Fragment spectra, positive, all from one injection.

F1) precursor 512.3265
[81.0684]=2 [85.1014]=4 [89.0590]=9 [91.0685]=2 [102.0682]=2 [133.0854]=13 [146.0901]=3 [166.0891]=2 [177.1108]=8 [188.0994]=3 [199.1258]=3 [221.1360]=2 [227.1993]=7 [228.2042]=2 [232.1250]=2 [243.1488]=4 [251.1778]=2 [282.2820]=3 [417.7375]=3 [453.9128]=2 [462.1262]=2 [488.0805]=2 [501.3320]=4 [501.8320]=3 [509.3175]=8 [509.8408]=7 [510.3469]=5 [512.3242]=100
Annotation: Low-mass fragments fit 89.0590 C4H9O2+, 85.1014 C6H13+. Retention 361 s.

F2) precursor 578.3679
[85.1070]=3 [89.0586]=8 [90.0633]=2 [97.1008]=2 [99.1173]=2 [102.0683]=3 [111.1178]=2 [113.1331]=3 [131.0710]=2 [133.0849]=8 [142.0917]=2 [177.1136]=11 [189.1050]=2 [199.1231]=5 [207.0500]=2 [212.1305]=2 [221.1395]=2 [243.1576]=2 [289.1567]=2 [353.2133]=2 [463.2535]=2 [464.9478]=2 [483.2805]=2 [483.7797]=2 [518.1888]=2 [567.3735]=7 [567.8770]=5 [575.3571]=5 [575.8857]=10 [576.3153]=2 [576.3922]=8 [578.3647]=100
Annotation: Low-mass fragments fit 99.1173 C7H15+, 97.1008 C7H13+. Retention 361 s.

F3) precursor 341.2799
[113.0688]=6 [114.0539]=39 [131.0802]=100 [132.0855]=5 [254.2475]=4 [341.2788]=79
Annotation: The ion is C19H37N2O3+. This scan alone may not settle the call. Retention 362 s.

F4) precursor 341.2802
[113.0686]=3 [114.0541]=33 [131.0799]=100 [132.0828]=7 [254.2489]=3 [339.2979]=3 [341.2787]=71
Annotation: The ion is C19H37N2O3+. This scan alone may not settle the call. Retention 362 s.

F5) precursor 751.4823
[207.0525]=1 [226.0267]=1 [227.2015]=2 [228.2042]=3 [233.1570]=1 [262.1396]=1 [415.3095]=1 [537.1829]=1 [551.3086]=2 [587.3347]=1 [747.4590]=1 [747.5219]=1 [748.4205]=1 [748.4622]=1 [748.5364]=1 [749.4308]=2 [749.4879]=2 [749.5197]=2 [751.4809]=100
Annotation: Best ion formula, uncertain: C36H72NaO14+. This scan alone may not settle the call. Retention 363 s.

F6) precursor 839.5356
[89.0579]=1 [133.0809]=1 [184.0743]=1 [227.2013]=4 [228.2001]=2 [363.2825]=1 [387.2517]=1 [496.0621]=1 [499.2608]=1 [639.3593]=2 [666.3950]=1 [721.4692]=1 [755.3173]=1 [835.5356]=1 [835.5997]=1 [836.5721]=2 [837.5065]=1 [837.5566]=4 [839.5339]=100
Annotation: Best ion formula, uncertain: C40H80NaO16+. Another ion of the same compound would help confirm this. Retention 364 s.

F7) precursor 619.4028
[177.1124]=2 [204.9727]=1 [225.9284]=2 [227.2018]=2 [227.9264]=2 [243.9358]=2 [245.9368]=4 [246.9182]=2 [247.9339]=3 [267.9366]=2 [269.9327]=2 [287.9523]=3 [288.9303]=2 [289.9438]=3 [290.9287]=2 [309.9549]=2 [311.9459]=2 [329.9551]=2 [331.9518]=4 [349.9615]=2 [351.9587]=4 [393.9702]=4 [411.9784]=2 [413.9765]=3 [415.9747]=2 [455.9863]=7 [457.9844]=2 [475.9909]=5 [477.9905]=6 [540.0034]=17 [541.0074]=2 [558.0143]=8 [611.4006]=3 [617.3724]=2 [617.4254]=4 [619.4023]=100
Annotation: Best ion formula, uncertain: C30H60NaO11+. This scan alone may not settle the call. Retention 365 s.

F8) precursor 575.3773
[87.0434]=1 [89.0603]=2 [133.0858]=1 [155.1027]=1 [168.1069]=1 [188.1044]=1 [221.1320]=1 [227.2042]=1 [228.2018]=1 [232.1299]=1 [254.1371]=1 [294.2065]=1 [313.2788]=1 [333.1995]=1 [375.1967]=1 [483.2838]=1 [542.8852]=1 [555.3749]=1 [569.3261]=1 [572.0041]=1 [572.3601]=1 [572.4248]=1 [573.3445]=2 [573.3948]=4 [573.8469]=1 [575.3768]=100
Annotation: Best ion formula, uncertain: C28H56NaO10+. This scan alone may not settle the call. Retention 366 s.

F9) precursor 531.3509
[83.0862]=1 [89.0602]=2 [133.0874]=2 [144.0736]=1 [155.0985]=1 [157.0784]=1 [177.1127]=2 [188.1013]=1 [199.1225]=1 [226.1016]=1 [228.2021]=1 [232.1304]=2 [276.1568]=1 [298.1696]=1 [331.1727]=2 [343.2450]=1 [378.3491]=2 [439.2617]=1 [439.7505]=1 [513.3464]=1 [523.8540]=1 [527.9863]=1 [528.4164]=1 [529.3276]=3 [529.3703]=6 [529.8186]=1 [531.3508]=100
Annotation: Best ion formula, uncertain: C26H52NaO9+. Another ion of the same compound would help confirm this. Retention 367 s.

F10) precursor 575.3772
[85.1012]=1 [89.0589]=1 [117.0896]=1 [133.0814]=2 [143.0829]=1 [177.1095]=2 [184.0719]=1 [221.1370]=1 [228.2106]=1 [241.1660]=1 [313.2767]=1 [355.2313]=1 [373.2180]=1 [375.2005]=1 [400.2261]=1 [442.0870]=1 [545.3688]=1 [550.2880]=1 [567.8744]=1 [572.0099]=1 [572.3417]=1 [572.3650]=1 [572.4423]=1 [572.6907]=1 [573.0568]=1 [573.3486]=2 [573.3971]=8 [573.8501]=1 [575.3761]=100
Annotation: Best ion formula, uncertain: C28H56NaO10+. This scan alone may not settle the call. Retention 367 s.

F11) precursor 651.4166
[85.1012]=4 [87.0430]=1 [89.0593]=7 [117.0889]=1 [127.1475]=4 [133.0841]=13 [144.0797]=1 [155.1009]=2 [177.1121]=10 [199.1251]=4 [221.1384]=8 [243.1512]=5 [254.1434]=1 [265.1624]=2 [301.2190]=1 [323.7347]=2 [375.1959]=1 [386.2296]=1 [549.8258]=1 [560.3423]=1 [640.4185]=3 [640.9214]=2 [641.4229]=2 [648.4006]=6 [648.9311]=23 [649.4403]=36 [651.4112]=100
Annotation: Low-mass fragments fit 127.1475 C9H19+, 89.0593 C4H9O2+, 85.1012 C6H13+. Retention 370 s.

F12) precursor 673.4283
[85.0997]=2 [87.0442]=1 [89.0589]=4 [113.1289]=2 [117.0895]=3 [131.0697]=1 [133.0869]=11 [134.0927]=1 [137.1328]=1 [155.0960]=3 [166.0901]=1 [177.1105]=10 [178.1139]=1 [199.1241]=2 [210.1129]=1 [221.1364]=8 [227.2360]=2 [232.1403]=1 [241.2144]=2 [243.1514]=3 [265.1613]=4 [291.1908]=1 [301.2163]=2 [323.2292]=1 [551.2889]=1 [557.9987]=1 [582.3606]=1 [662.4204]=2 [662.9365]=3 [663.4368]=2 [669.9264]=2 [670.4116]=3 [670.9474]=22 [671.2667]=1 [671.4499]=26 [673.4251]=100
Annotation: Low-mass fragments fit 89.0589 C4H9O2+, 87.0442 C4H7O2+. Retention 370 s.

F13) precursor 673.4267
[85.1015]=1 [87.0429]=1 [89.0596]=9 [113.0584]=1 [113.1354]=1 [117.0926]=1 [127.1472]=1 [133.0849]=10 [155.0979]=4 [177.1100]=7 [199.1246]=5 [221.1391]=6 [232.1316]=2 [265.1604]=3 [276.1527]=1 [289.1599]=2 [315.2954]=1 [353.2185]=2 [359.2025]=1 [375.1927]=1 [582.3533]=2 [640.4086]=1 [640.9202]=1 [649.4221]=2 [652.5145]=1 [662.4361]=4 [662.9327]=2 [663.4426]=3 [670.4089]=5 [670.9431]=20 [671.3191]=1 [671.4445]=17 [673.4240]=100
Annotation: Low-mass fragments fit 127.1472 C9H19+, 89.0596 C4H9O2+, 85.1015 C6H13+. Retention 371 s.

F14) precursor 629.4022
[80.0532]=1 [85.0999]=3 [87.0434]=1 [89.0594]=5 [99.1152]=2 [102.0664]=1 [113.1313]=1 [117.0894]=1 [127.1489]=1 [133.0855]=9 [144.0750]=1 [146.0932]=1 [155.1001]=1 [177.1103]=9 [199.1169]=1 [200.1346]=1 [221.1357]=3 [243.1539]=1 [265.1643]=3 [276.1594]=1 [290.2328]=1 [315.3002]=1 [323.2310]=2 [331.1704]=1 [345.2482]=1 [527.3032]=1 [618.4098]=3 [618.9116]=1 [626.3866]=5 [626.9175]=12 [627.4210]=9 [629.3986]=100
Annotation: Low-mass fragments fit 89.0594 C4H9O2+, 87.0434 C4H7O2+. Retention 371 s.

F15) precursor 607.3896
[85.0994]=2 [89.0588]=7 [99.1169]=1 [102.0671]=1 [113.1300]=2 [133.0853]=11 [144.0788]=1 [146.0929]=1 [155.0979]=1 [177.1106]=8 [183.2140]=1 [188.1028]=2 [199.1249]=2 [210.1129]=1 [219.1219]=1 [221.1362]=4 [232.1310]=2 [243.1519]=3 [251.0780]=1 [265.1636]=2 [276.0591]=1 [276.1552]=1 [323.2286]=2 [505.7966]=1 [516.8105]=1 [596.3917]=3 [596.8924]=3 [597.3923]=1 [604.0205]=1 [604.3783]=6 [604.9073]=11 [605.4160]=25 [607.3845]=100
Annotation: Low-mass fragments fit 99.1169 C7H15+, 89.0588 C4H9O2+. Retention 372 s.
